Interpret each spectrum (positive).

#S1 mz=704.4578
Tall, >25%	101.059 [C5H9O2+], 241.216 [C15H29O2+], 301.164 [C15H25O6+]
Medium, 5-25%	111.044 [C6H7O2+], 115.075 [C6H11O2+], 183.101 [C10H15O3+], 184.073, 187.097 [C9H15O4+], 241.144 [C13H21O4+], 427.305 [C24H43O6+], 441.321 [C25H45O6+]
Short, <5%	129.055 [C6H9O3+], 169.086, 183.174, 487.253
Result: Ion C36H66NO12+, likely [M+NH4]+ of C36H62O12; structure open. (p = 0.83). Retention 24.9 min.

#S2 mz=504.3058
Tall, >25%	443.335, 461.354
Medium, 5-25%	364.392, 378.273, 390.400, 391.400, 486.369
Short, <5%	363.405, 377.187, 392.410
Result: Composition C23H48NNaO7P+; not identified further. A better scan would help confirm this. Retention 25.0 min.

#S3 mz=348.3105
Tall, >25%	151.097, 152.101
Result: Tentative composition C19H42NO4+. A better scan would help confirm this. Retention 25.4 min.

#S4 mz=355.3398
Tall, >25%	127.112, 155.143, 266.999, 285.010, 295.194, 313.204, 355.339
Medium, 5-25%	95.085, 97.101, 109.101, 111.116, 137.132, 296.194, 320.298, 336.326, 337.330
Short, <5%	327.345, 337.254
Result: Fragments with one fitting formula: 155.143 C10H19O+, 137.132 C10H17+, 127.112 C8H15O+, 111.116 C8H15+, 109.101 C8H13+, 97.101 C7H13+, 95.085 C7H11+. No confident formula. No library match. Retention 25.6 min.

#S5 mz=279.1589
Tall, >25%	149.023 [C8H5O3+], 201.046
Medium, 5-25%	95.086 [C7H11+], 97.101 [C7H13+], 107.086 [C8H11+], 109.101 [C8H13+], 123.116 [C9H15+], 135.117 [C10H15+], 137.131 [C10H17+], 139.111 [C9H15O+], 167.143 [C11H19O+], 195.173, 201.866, 219.056, 222.063
Result: Tentatively Dibutyl phthalate, CCCCOC(=O)c1ccccc1C(=O)OCCCC or a related isomer (C16H22O4, [M+H]+). Class: Benzene and substituted derivatives. (p = 0.55). Retention 25.8 min.
Possible structures for C16H22O4 [M+H]+ (probability): Dibutyl phthalate, CCCCOC(=O)c1ccccc1C(=O)OCCCC (9%); Diisobutyl phthalate, CC(C)COC(=O)c1ccccc1C(=O)OCC(C)C (3%); not listed (88%)

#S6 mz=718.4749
Tall, >25%	115.075 [C6H11O2+], 241.216 [C15H29O2+]
Medium, 5-25%	111.044 [C6H7O2+], 129.054 [C6H9O3+], 183.102 [C10H15O3+], 184.073, 187.097 [C9H15O4+], 201.112 [C10H17O4+], 241.145, 255.159 [C14H23O4+], 315.180 [C16H27O6+], 441.321 [C25H45O6+]
Result: Tentative composition C37H68NO12+. A better scan would help confirm this. (p = 0.66). Retention 25.8 min.

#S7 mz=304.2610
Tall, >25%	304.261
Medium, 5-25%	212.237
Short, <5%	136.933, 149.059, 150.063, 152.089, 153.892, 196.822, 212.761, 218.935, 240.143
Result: Tentative composition C18H35NNaO+. Another ion of the same compound would help confirm this. Retention 26.0 min.

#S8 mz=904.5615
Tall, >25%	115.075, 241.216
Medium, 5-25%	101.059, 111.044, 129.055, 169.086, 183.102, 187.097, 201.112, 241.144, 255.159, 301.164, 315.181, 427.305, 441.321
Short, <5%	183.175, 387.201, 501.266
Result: Fragments with one fitting formula: 169.086 C9H13O3+, 129.055 C6H9O3+, 115.075 C6H11O2+, 111.044 C6H7O2+, 101.059 C5H9O2+. No confident formula. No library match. Retention 26.0 min.

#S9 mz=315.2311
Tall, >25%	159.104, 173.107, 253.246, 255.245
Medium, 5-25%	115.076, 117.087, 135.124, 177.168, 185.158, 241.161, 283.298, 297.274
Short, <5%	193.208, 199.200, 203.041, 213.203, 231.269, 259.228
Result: Composition C21H31O2+; not identified further. A better scan would help confirm this. Much of the strong signal is not assigned to this ion. Retention 26.3 min.

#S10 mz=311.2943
Tall, >25%	109.101 [C8H13+], 253.891, 311.294 [C20H39O2+ precursor]
Medium, 5-25%	95.085 [C7H11+], 97.101 [C7H13+], 111.117 [C8H15+], 121.101 [C9H13+], 123.117 [C9H15+], 125.096 [C8H13O+], 128.953, 135.044, 137.133 [C10H17+], 149.132 [C11H17+], 151.148 [C11H19+], 161.096, 191.179, 275.274 [C20H35+], 293.285 [C20H37O+]
Result: Ion C20H39O2+, likely [M+H]+ of C20H38O2; structure open. (p = 0.71). Retention 26.4 min.

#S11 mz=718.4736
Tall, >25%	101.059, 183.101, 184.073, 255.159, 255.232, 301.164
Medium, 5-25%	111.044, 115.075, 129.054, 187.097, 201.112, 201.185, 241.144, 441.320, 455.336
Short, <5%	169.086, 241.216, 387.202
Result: Tentative formulas, best first: C37H68NO12+, score 0.66. Top candidate: [M+NH4]+ of C37H64O12. If C37H68NO12+: peaks explained: 455.336 C26H47O6+, 441.320 C25H45O6+, 387.202 C19H31O8+, 301.164 C15H25O6+, 255.232 C16H31O2+, 255.159 C14H23O4+, 241.216 C15H29O2+, 241.144 C13H21O4+, 201.185 C12H25O2+, 201.112 C10H17O4+, 187.097 C9H15O4+, 183.101 C10H15O3+, 169.086 C9H13O3+, 129.054 C6H9O3+, 115.075 C6H11O2+, 111.044 C6H7O2+, 101.059 C5H9O2+. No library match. Retention 26.8 min.

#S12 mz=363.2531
Tall, >25%	149.023 [C8H5O3+]
Medium, 5-25%	109.101 [C8H13+], 128.977, 133.085, 134.018, 345.284, 363.254 [C22H35O4+ precursor]
Short, <5%	108.923, 264.268
Result: Ion C22H35O4+, likely [M+H]+ of C22H34O4; structure open. A better scan would help confirm this. (p = 0.70). Retention 26.8 min.

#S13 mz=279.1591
Tall, >25%	111.081 [C7H11O+], 149.023 [C8H5O3+], 261.257
Medium, 5-25%	97.100 [C7H13+], 109.101 [C8H13+], 121.102, 125.018, 153.127 [C10H17O+], 167.144 [C11H19O+], 173.205, 201.047, 237.999, 248.044, 260.996, 261.052, 261.223
Result: Ion C16H23O4+, likely [M+H]+ of C16H22O4; structure open. Class: Benzene and substituted derivatives. (p = 0.81). Retention 26.8 min.

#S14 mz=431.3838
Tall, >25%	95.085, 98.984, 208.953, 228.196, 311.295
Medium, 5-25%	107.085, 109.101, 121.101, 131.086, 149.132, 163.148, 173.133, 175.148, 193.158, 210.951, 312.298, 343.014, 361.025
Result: Fragments with one fitting formula: 173.133 C13H17+, 163.148 C12H19+, 149.132 C11H17+, 131.086 C10H11+, 121.101 C9H13+, 109.101 C8H13+, 107.085 C8H11+, 95.085 C7H11+. No confident formula. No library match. Retention 26.9 min.

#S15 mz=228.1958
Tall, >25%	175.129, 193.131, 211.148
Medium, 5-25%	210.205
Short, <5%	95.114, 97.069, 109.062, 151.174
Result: Composition C13H26NO2+; not identified further. A better scan would help confirm this. Much of the strong signal is not assigned to this ion. Retention 26.9 min.

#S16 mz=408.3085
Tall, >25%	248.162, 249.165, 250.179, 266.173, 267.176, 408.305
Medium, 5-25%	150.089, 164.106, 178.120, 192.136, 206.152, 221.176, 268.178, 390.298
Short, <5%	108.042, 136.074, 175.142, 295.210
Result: Tentative composition C24H42NO4+. A better scan would help confirm this. Retention 26.9 min.

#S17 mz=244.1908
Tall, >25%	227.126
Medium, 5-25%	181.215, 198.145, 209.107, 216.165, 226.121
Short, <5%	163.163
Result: Composition C13H26NO3+; not identified further. A better scan would help confirm this. Much of the strong signal is not assigned to this ion. Retention 27.0 min.

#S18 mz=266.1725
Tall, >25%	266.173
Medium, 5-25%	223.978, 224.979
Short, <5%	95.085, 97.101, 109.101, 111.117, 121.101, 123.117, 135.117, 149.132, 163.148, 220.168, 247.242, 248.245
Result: Tentative composition C13H25NNaO3+. Another ion of the same compound would help confirm this. Retention 27.2 min.

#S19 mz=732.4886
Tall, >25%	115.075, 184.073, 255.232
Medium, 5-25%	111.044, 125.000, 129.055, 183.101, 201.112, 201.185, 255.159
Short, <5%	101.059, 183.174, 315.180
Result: Fragments with one fitting formula: 129.055 C6H9O3+, 115.075 C6H11O2+, 111.044 C6H7O2+. No confident formula. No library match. Retention 27.5 min.

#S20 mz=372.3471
Tall, >25%	106.086 [C4H12NO2+], 372.347 [C22H46NO3+ precursor]
Medium, 5-25%	116.070 [C5H10NO2+], 311.294 [C20H39O2+], 354.337 [C22H44NO2+]
Short, <5%	102.055, 283.263 [C18H35O2+], 286.010, 336.326, 356.069
Result: Tentatively N,N-bis(2-hydroxyethyl)octadecanamide, CCCCCCCCCCCCCCCCCC(=O)N(CCO)CCO or a related isomer (C22H45NO3, [M+H]+). Class: Fatty Acyls. (p = 0.52). Retention 27.6 min.
Possible structures for C22H45NO3 [M+H]+ (probability): N,N-bis(2-hydroxyethyl)octadecanamide, CCCCCCCCCCCCCCCCCC(=O)N(CCO)CCO (40%); not listed (60%)

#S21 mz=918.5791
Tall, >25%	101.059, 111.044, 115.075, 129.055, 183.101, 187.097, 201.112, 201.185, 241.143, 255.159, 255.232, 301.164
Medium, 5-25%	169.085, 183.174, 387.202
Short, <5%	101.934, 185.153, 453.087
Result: Fragments with one fitting formula: 129.055 C6H9O3+, 115.075 C6H11O2+, 111.044 C6H7O2+, 101.059 C5H9O2+. No confident formula. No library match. Retention 27.7 min.

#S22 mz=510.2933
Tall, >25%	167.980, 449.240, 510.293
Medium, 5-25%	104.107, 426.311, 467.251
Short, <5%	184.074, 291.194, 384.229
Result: Fragments with one fitting formula: 104.107 C5H14NO+. Tentative formulas, best first: C27H41N3NaO5+, score 0.10. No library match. Retention 27.7 min.

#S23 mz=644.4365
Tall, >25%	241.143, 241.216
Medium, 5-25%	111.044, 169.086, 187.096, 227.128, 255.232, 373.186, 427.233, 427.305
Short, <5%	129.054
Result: Tentative formulas, best first: C34H62NO10+, score 0.82. Top candidate: [M+NH4]+ of C34H58O10. If C34H62NO10+: fragment formulas: 427.305 C24H43O6+, 427.233 C22H35O8+, 373.186 C18H29O8+, 255.232 C16H31O2+, 241.216 C15H29O2+, 241.143 C13H21O4+, 227.128 C12H19O4+, 187.096 C9H15O4+, 169.086 C9H13O3+, 111.044 C6H7O2+. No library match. Retention 28.1 min.

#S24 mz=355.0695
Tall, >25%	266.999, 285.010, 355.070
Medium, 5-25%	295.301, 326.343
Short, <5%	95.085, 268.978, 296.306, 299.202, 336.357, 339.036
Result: Reads as siloxane background ion. (p = 0.95). Retention 28.4 min.

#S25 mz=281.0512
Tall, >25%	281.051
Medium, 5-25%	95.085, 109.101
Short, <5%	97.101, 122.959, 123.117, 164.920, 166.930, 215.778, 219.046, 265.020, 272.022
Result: No confident formula. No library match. Retention 28.4 min.

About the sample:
Organism or sample type: Homo sapiens
Mass spectrometer: LTQ Orbitrap Velos
This injection: time: 48 h; material: primary lung fibroblasts; treatment: mock infection (no virus); method: lipidomics LC-MS/MS, positive mode, HSS T3, LTQ Orbitrap Velos
Dataset: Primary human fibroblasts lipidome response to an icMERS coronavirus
